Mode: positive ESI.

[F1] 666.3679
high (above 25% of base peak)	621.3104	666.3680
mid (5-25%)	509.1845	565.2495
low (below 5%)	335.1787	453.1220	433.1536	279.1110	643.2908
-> Mass differences fit C2H7N to 621.3104. Candidate ion formulas, none certain: C31H56NO14+ 0.21. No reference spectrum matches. Elutes at 4.7 min.

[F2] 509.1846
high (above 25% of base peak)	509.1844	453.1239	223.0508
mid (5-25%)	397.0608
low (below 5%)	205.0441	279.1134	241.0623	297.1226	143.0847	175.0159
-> Likely metal adduct ion. Elutes at 4.7 min.

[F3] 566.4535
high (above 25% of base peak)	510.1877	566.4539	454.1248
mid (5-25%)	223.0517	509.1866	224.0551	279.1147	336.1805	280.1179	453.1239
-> Tentative composition C30H65NO6P+. Elutes at 4.7 min.

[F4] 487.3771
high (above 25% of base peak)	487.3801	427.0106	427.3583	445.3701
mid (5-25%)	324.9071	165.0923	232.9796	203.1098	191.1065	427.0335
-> Tentative composition C31H51O4+. A better scan would help confirm this. Elutes at 4.8 min.
Peaks:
  191.1065: C12H15O2+
  427.3583: C29H47O2+ loss of C2H4O2
  445.3701: C29H49O3+ loss of C2H2O
  487.3801: precursor

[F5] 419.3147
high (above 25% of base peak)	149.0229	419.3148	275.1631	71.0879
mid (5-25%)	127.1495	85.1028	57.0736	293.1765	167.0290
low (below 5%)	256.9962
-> Ion C26H43O4+, likely [M+H]+ of C26H42O4; structure open. A better scan would help confirm this. Elutes at 4.8 min.
Chance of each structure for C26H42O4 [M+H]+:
  0.11 Diisononyl phthalate, CC(C)CCCCCCOC(=O)c1ccccc1C(=O)OCCCCCCC(C)C
  0.06 bis(3,4,4-trimethylhexyl) benzene-1,2-dicarboxylate, CCC(C)(C)C(C)CCOC(=O)c1ccccc1C(=O)OCCC(C)C(C)(C)CC
  0.06 Dinonyl phthalate, CCCCCCCCCOC(=O)c1ccccc1C(=O)OCCCCCCCCC
  0.06 bis(4,6-dimethylheptyl) benzene-1,2-dicarboxylate, CC(C)CC(C)CCCOC(=O)c1ccccc1C(=O)OCCCC(C)CC(C)C
  0.06 Octyl decyl phthalate, CCCCCCCCCCOC(=O)c1ccccc1C(=O)OCCCCCCCC
  0.65 something else
Peaks:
  149.0229: C8H5O3+
  275.1631: C17H23O3+
  293.1765: C17H25O4+
  419.3148: precursor

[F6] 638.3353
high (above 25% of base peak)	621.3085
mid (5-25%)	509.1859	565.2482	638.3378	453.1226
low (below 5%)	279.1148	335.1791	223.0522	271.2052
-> Tentative composition C33H54NO7P2+. Elutes at 4.9 min.
Chance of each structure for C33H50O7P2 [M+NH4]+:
  0.39 CC(C)(C)c1ccc(OP2OCC3(CO2)COP(=O)(Oc2ccc(C(C)(C)C)cc2C(C)(C)C)OC3)c(C(C)(C)C)c1
  0.61 something else
Peaks:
  279.1148: C15H20O3P+
  453.1226: C21H27O7P2+
  509.1859: C25H35O7P2+
  565.2482: C29H43O7P2+ loss of C4H11N
  621.3085: C33H51O7P2+ loss of NH3
  638.3378: precursor

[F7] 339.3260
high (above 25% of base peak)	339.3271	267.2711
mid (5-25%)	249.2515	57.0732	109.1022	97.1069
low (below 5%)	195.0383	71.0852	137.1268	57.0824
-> Tentative composition C22H43O2+. Elutes at 4.9 min.

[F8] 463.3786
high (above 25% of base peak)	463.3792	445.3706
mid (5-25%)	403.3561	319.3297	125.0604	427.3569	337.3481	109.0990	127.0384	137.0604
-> Composition C29H51O4+; not identified further. A better scan would help confirm this. Elutes at 4.9 min.

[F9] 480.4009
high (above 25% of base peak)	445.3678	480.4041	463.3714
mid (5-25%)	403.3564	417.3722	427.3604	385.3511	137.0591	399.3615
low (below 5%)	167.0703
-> Tentative composition C27H55NNaO4+. Another ion of the same compound would help confirm this. Elutes at 4.9 min.
Peaks:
  137.0591: C8H9O2+
  417.3722: C26H50NaO2+ loss of CH5NO2
  480.4041: precursor

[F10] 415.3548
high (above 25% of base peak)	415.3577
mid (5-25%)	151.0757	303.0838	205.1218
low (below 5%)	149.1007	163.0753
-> Tentative composition C28H47O2+. A better scan would help confirm this. Elutes at 4.9 min.
Chance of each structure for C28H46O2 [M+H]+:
  0.08 CC(C)=CCCC(C)CCCC(C)CCCC1(C)CCc2cc(O)c(C)c(C)c2O1
  0.06 CC(=CCCC(C)CCCC1(C)CCc2cc(O)c(C)c(C)c2O1)CCCC(C)C
  0.06 CC(=CCCC(C)CCCC1(C)CCc2c(C)c(O)cc(C)c2O1)CCCC(C)C
  0.06 CC(C)=CCCC(C)CCCC(C)CCCC1(C)CCc2c(C)c(O)cc(C)c2O1
  0.05 CC(=CCCC1(C)CCc2cc(O)c(C)c(C)c2O1)CCCC(C)CCCC(C)C
  0.69 something else
Peaks:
  151.0757: C9H11O2+
  163.0753: C10H11O2+
  205.1218: C13H17O2+
  415.3577: precursor

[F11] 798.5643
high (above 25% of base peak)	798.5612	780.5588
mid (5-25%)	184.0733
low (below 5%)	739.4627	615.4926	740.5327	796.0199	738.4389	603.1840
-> Tentative composition C44H81NO9P+. A better scan would help confirm this. Elutes at 5.0 min.

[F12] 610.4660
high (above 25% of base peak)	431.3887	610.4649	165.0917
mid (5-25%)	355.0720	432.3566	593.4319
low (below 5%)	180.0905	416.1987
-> Tentatively Cc1c(C)c2c(c(C)c1OC1OC(CO)C(O)C(O)C1O)CCC(C)(CCCC(C)CCCC(C)CCCC(C)C)O2 or a related isomer (C35H60O7, [M+NH4]+). Likely class: Prenol lipids. Elutes at 5.0 min.
Chance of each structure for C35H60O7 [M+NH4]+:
  0.68 Cc1c(C)c2c(c(C)c1OC1OC(CO)C(O)C(O)C1O)CCC(C)(CCCC(C)CCCC(C)CCCC(C)C)O2
  0.05 Cc1c(C)c2c(c(C)c1OC1OC(C(O)CO)C(O)C1O)CCC(C)(CCCC(C)CCCC(C)CCCC(C)C)O2
  0.27 something else
Peaks:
  165.0917: C10H13O2+
  431.3887: C29H51O2+
  610.4649: precursor

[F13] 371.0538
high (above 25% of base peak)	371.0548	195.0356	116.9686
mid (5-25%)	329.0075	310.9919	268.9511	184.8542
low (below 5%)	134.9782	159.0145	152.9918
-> Likely metal adduct ion. Elutes at 5.0 min.

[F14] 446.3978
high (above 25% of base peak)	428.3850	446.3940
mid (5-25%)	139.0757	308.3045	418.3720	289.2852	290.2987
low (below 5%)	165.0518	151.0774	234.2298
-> Tentative composition C29H52NO2+. A better scan would help confirm this. Elutes at 5.1 min.

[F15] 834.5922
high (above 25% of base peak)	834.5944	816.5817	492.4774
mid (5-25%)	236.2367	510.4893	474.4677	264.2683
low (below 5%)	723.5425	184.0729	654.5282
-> Tentatively the lipid Hex2Cer 32:1;O2 (C44H83NO13, [M+H]+). Elutes at 5.2 min.
Peaks:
  236.2367: C16H30N+
  264.2683: C18H34N+
  474.4677: C32H60NO+
  492.4774: C32H62NO2+
  510.4893: C32H64NO3+
  654.5282: C38H72NO7+
  723.5425: C42H75O9+
  816.5817: C44H82NO12+ loss of H2O
  834.5944: precursor

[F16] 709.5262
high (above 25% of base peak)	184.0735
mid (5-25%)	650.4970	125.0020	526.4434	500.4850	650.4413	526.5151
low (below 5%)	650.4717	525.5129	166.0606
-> Likely the lipid SM 35:5;O2 (C40H73N2O6P, [M+H]+). Elutes at 5.2 min.
Peaks:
  184.0735: C5H15NO4P+
  500.4850: C34H62NO+
  526.4434: C38H56N+

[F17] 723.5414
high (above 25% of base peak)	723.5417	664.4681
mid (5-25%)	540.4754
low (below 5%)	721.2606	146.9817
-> Tentatively the lipid SM 34:2;O2 (C39H77N2O6P, [M+Na]+). Elutes at 5.3 min.
Peaks:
  664.4681: C36H68NNaO6P+ loss of C3H9N
  723.5417: precursor

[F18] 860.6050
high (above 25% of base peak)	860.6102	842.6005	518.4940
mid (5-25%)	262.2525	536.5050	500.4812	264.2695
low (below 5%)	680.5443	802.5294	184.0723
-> Tentatively the lipid Hex2Cer 34:2;O2 (C46H85NO13, [M+H]+). Elutes at 5.4 min.
Peaks:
  262.2525: C18H32N+
  264.2695: C18H34N+
  500.4812: C34H62NO+
  518.4940: C34H64NO2+
  536.5050: C34H66NO3+
  802.5294: C42H76NO13+ loss of C4H10
  842.6005: C46H84NO12+ loss of H2O
  860.6102: precursor

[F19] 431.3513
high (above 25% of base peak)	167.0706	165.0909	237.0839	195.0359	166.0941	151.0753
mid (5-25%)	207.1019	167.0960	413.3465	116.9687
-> Ion C28H47O3+, likely [M+H]+ of C28H46O3; structure open. A better scan would help confirm this. Elutes at 5.4 min.
Chance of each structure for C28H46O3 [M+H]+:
  0.23 CC(=CCC1=C(O)C(C)=C(C)C(=O)C1=O)CCCC(C)CCCC(C)CCCC(C)C
  0.17 CC1=C(C)C2=C(CCC(C)(CCCC(C)CCCC(C)CCCC(C)C)O2)C(=O)C1=O
  0.03 2-hexadecyl-2,7,8-trimethyl-3,4-dihydrochromene-5,6-dione, CCCCCCCCCCCCCCCCC1(C)CCC2=C(O1)C(C)=C(C)C(=O)C2=O
  0.57 something else
Peaks:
  151.0753: C9H11O2+
  165.0909: C10H13O2+
  167.0706: C9H11O3+
  207.1019: C12H15O3+

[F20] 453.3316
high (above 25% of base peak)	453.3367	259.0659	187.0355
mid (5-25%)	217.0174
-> Tentative composition C28H46NaO3+. Another ion of the same compound would help confirm this. Elutes at 5.4 min.

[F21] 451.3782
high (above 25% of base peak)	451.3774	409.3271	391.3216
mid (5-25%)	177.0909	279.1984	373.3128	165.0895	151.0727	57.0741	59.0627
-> Tentative composition C28H51O4+. A better scan would help confirm this. Elutes at 5.6 min.

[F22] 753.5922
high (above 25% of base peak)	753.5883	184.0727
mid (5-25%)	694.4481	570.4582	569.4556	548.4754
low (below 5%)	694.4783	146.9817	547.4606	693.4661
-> Ion C43H82N2O6P+, likely [M+H]+ of C43H81N2O6P; structure open. Elutes at 5.6 min.

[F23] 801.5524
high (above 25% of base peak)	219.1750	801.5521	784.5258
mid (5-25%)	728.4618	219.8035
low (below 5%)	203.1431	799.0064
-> [M+NH4]+ of C48H69N3O6; best candidate, uncertain: Irganox 3114, CC(C)(C)c1cc(Cn2c(=O)n(Cc3cc(C(C)(C)C)c(O)c(C(C)(C)C)c3)c(=O)n(Cc3cc(C(C)(C)C)c(O)c(C(C)(C)C)c3)c2=O)cc(C(C)(C)C)c1O. Likely class: Benzene and substituted derivatives. Elutes at 5.6 min.
Chance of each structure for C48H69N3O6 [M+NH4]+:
  0.66 Irganox 3114, CC(C)(C)c1cc(Cn2c(=O)n(Cc3cc(C(C)(C)C)c(O)c(C(C)(C)C)c3)c(=O)n(Cc3cc(C(C)(C)C)c(O)c(C(C)(C)C)c3)c2=O)cc(C(C)(C)C)c1O
  0.34 something else
Peaks:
  203.1431: C14H19O+
  219.1750: C15H23O+
  728.4618: C44H62N3O6+ loss of C4H11N
  784.5258: C48H70N3O6+ loss of NH3
  801.5521: precursor

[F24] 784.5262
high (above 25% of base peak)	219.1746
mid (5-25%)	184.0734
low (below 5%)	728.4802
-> [M+H]+ of C48H69N3O6; best candidate, uncertain: Irganox 3114, CC(C)(C)c1cc(Cn2c(=O)n(Cc3cc(C(C)(C)C)c(O)c(C(C)(C)C)c3)c(=O)n(Cc3cc(C(C)(C)C)c(O)c(C(C)(C)C)c3)c2=O)cc(C(C)(C)C)c1O. Elutes at 5.7 min.
Chance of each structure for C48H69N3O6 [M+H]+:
  0.60 Irganox 3114, CC(C)(C)c1cc(Cn2c(=O)n(Cc3cc(C(C)(C)C)c(O)c(C(C)(C)C)c3)c(=O)n(Cc3cc(C(C)(C)C)c(O)c(C(C)(C)C)c3)c2=O)cc(C(C)(C)C)c1O
  0.03 CC(C)(C)c1cc(Cn2c(=O)n(Cc3cc(C(C)(C)C)c(O)c(C(C)(C)C)c3)c(=O)n(Cc3ccc(C(C)(C)C)c(O)c3C(C)(C)C)c2=O)cc(C(C)(C)C)c1O
  0.37 something else
Peaks:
  184.0734: C9H12O4+•
  219.1746: C15H23O+

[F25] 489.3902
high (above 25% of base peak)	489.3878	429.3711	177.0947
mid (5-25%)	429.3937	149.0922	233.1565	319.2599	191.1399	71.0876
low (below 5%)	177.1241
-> Mass differences fit C2H4O2 to 429.3711. By mass alone: 149.0922 C5H13N2O3+. Formula: undetermined. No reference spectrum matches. Elutes at 5.7 min.

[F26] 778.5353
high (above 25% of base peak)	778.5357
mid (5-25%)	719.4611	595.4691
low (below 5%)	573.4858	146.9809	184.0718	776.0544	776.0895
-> Tentative composition C42H78NNaO8P+. Likely class: Glycerophospholipids. Elutes at 5.7 min.
Peaks:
  719.4611: C39H69NaO8P+ loss of C3H9N
  778.5357: precursor

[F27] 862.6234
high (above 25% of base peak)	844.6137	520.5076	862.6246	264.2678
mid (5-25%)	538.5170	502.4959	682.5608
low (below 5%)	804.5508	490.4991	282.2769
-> Tentatively the lipid Hex2Cer 34:1;O2 (C46H87NO13, [M+H]+). Elutes at 5.9 min.
Peaks:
  264.2678: C18H34N+
  520.5076: C34H66NO2+
  538.5170: C34H68NO3+
  682.5608: C40H76NO7+
  844.6137: C46H86NO12+ loss of H2O
  862.6246: precursor

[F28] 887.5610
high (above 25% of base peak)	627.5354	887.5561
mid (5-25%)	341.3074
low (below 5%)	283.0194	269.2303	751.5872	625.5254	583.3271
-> Ion C47H84O13P+, likely [M+H]+ of C47H83O13P; structure open. Likely class: Glycerophospholipids. A better scan would help confirm this. Elutes at 6.0 min.
Peaks:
  627.5354: C41H71O4+
  887.5561: precursor

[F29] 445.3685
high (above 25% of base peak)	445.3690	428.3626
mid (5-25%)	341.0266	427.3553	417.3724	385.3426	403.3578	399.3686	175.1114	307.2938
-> Tentative composition C29H49O3+. Elutes at 6.0 min.

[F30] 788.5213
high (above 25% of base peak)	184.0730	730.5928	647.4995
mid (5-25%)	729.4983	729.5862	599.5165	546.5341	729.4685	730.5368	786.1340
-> Tentative composition C45H75NO8P+. Elutes at 6.0 min.

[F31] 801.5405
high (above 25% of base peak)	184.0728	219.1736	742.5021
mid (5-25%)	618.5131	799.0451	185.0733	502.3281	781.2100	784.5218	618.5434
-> Likely the lipid PC 34:5;O2 (C42H74NO10P, [M+NH4]+). Elutes at 6.0 min.
Peaks:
  184.0728: C5H15NO4P+
  219.1736: C15H23O+
  502.3281: C26H49NO6P+
  742.5021: C40H73NO9P+ loss of C2H5NO

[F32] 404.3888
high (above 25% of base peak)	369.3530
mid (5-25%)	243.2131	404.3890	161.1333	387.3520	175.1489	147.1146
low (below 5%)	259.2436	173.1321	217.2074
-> Composition C27H50NO+; not identified further. Likely class: Steroids and steroid derivatives. A better scan would help confirm this. Elutes at 6.0 min.
Peaks:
  161.1333: C12H17+
  173.1321: C13H17+
  175.1489: C13H19+
  259.2436: C19H31+
  369.3530: C27H45+ loss of H2O + NH3
  404.3890: precursor

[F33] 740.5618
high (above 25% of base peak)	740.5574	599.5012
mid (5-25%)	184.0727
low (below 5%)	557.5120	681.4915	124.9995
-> Tentative composition C42H79NO7P+. A better scan would help confirm this. Elutes at 6.0 min.
Peaks:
  184.0727: C5H15NO4P+
  599.5012: C39H67O4+
  740.5574: precursor

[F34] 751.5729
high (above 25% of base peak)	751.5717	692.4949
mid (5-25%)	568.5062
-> Composition C41H81N2NaO6P+; not identified further. Elutes at 6.0 min.

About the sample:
Source given for the study: Homo sapiens/Rattus norvegicus
Study design: Plasma from obese breast cancer survivors in a clinical weight loss study (low carbohydrate or low fat diet) was profiled by LC-MS, alongside rat plasma and mammary fat pad tissue from a parallel weight loss model.
Run details: method: QTOF positive mode
Data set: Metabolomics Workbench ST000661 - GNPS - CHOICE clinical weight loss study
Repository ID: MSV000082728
